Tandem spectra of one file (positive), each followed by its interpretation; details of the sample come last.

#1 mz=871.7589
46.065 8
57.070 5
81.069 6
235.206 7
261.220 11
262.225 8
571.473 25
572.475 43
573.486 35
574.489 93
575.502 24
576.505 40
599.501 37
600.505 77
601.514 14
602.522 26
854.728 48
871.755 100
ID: Precursor loses NH3 to 854.728. By mass alone: 81.069 C6H9+, 57.070 C4H9+, 46.065 C2H8N+. No confident formula. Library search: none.

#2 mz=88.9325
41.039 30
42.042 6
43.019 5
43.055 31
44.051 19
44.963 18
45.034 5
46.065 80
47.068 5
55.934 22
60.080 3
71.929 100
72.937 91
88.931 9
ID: Reads as iron adduct ion (FeHO2+).

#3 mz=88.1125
41.039 48 C3H5+ (loss of C2H9N)
43.055 52 C3H7+ (loss of C2H7N)
44.050 15 C2H6N+ (loss of C3H8)
46.065 100 C2H8N+ (loss of C3H6)
55.934 4
58.065 5 C3H8N+ (loss of C2H6)
60.080 4 C3H10N+ (loss of C2H4)
88.112 17 C5H14N+ precursor
ID: Ion C5H14N+, likely [M+H]+ of C5H13N; structure open. Class: Organonitrogen compounds.
Chance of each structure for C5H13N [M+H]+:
16% N-ethylpropan-1-amine, CCCNCC
8% N,N-dimethylpropan-1-amine, CCCN(C)C
4% N-ethylpropan-2-amine, CCNC(C)C
3% methanidyl-methyl-propan-2-ylazanium, [CH2-][NH+](C)C(C)C
69% something else

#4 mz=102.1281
41.039 3
44.049 12 C2H6N+ (loss of C4H10)
46.066 49 C2H8N+ (loss of C4H8)
58.065 100 C3H8N+ (loss of C3H8)
60.080 3
72.081 14 C4H10N+ (loss of C2H6)
72.936 3
73.937 7
74.096 47 C4H12N+ (loss of C2H4)
102.128 52 C6H16N+ precursor
ID: Likely Triethylamine, CCN(CC)CC (C6H15N, [M+H]+). Class: Organonitrogen compounds.
Chance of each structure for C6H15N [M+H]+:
80% Triethylamine, CCN(CC)CC
20% something else

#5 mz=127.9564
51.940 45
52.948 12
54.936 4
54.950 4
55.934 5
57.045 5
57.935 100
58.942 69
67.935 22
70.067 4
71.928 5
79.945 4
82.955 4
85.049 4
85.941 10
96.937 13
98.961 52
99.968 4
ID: Reads as inorganic or metal-containing ion.

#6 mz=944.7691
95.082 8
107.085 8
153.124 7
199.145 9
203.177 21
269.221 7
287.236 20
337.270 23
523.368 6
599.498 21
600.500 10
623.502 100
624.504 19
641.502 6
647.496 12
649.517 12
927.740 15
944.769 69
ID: Precursor loses NH3 to 927.740. No confident formula. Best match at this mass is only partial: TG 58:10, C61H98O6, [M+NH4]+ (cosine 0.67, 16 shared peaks).

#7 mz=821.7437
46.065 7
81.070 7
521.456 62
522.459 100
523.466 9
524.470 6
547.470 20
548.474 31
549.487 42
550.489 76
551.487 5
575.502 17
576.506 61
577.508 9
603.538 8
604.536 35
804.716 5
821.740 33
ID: By mass alone: 81.070 C6H9+, 46.065 C2H8N+. No confident formula. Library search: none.

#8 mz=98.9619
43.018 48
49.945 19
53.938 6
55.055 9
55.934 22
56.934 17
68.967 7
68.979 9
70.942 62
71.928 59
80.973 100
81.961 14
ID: Reads as inorganic or metal-containing ion.

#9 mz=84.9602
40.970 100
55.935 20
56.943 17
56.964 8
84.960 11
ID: Reads as inorganic or metal-containing ion.

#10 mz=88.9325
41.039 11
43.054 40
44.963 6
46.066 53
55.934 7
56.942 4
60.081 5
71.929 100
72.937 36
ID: Reads as iron adduct ion (FeHO2+).

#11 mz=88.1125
41.039 28 C3H5+ (loss of C2H9N)
43.018 6
43.054 43 C3H7+ (loss of C2H7N)
44.050 8 C2H6N+ (loss of C3H8)
46.065 100 C2H8N+ (loss of C3H6)
55.957 7
58.066 8 C3H8N+ (loss of C2H6)
60.081 6 C3H10N+ (loss of C2H4)
88.111 8 C5H14N+ precursor
ID: Ion C5H14N+, likely [M+H]+ of C5H13N; structure open.
Chance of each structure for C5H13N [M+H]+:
16% N-ethylpropan-1-amine, CCCNCC
8% N,N-dimethylpropan-1-amine, CCCN(C)C
4% N-ethylpropan-2-amine, CCNC(C)C
3% methanidyl-methyl-propan-2-ylazanium, [CH2-][NH+](C)C(C)C
69% something else

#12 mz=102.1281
41.039 10 C3H5+ (loss of C3H11N)
44.050 9 C2H6N+ (loss of C4H10)
46.065 30 C2H8N+ (loss of C4H8)
58.066 100 C3H8N+ (loss of C3H8)
72.081 12 C4H10N+ (loss of C2H6)
73.937 6
74.096 38 C4H12N+ (loss of C2H4)
102.127 31 C6H16N+ precursor
ID: Likely Triethylamine, CCN(CC)CC (C6H15N, [M+H]+). Class: Organonitrogen compounds.
Chance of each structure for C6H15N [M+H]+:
80% Triethylamine, CCN(CC)CC
20% something else

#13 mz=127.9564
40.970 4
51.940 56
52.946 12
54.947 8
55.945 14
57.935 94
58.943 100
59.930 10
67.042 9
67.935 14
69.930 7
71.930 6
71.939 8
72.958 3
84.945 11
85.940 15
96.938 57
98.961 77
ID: Reads as inorganic or metal-containing ion.

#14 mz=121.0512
52.018 6 C3H2N+ (loss of C2H3N3)
67.029 17 C3H3N2+ (loss of C2H2N2)
94.040 66 C4H4N3+ (loss of HCN)
121.051 100 C5H5N4+ precursor
ID: Likely Purine, c1ncc2nc[nH]c2n1 (C5H4N4, [M+H]+).
Chance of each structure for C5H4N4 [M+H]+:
86% Purine, c1ncc2nc[nH]c2n1
14% something else

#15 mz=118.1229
42.035 3
44.050 100 C2H6N+ (loss of C4H10O)
45.034 26 C2H5O+ (loss of C4H11N)
46.064 4
58.066 25 C3H8N+ (loss of C3H8O)
59.073 14
59.930 4
67.935 8
68.937 6
71.930 5
72.081 47 C4H10N+ (loss of C2H6O)
72.937 9
74.097 5 C4H12N+ (loss of C2H4O)
76.932 5
85.938 4
88.075 4
100.112 24 C6H14N+ (loss of H2O)
118.121 7
ID: Likely N,N-Diethylethanolamine, CCN(CC)CCO (C6H15NO, [M+H]+). Class: Organonitrogen compounds.
Chance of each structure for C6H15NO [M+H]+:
76% N,N-Diethylethanolamine, CCN(CC)CCO
24% something else

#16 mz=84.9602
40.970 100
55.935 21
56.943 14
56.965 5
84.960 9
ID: Reads as inorganic or metal-containing ion.

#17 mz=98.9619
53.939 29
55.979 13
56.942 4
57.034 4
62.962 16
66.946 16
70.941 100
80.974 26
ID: Reads as inorganic or metal-containing ion.

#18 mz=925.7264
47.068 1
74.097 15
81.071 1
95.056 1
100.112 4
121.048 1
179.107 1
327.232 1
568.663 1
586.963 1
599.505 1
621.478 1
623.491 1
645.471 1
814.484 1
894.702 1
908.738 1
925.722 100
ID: By mass alone: 100.112 C6H14N+, 74.097 C4H12N+. No confident formula. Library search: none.

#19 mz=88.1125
41.039 43 C3H5+ (loss of C2H9N)
43.054 100 C3H7+ (loss of C2H7N)
44.050 13 C2H6N+ (loss of C3H8)
46.065 98 C2H8N+ (loss of C3H6)
55.935 8
55.957 8
58.065 6 C3H8N+ (loss of C2H6)
60.081 7 C3H10N+ (loss of C2H4)
88.112 16 C5H14N+ precursor
ID: Ion C5H14N+, likely [M+H]+ of C5H13N; structure open. Class: Organonitrogen compounds.
Chance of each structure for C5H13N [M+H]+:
16% N-ethylpropan-1-amine, CCCNCC
8% N,N-dimethylpropan-1-amine, CCCN(C)C
4% N-ethylpropan-2-amine, CCNC(C)C
3% methanidyl-methyl-propan-2-ylazanium, [CH2-][NH+](C)C(C)C
69% something else

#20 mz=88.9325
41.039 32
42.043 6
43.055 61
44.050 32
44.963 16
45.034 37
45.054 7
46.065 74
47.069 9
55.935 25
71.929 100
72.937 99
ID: Reads as iron adduct ion (FeHO2+).

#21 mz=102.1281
41.040 10
44.050 13 C2H6N+ (loss of C4H10)
46.065 50 C2H8N+ (loss of C4H8)
57.071 6 C4H9+ (loss of C2H7N)
58.065 100 C3H8N+ (loss of C3H8)
72.081 12 C4H10N+ (loss of C2H6)
73.937 5
74.097 49 C4H12N+ (loss of C2H4)
102.127 31 C6H16N+ precursor
ID: Likely Triethylamine, CCN(CC)CC (C6H15N, [M+H]+). Class: Organonitrogen compounds.
Chance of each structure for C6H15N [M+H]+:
80% Triethylamine, CCN(CC)CC
20% something else

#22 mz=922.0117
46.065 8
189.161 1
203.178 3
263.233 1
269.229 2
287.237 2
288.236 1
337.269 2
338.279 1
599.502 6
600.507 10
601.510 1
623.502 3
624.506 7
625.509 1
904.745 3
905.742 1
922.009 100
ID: By mass alone: 46.065 C2H8N+. No confident formula. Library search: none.

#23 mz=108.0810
41.039 15 C3H5+ (loss of C4H5N)
42.034 8 C2H4N+ (loss of C5H6)
55.934 1
59.073 1
62.996 2
65.039 11 C5H5+ (loss of C2H5N)
67.053 26 C5H7+ (loss of C2H3N)
77.038 3 C6H5+ (loss of CH5N)
79.052 1
92.050 11 C6H6N+ (loss of CH4)
93.058 9 C6H7N+•
108.081 100 C7H10N+ precursor
ID: Tentative composition C7H10N+. The call may need more than this one scan.

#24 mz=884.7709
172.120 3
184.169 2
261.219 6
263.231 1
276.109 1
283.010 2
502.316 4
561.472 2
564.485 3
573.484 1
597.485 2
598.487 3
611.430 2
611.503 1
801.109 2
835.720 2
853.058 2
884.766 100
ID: Tentative composition C56H102NO6+.

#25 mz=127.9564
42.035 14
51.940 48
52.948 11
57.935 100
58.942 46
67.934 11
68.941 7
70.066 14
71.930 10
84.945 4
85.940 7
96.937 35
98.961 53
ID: Reads as inorganic or metal-containing ion.

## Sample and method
Sample origin: Homo sapiens
Mass spectrometer: 6545 Q-TOF LC/MS
This injection: dose: 25 uL injection
Dataset: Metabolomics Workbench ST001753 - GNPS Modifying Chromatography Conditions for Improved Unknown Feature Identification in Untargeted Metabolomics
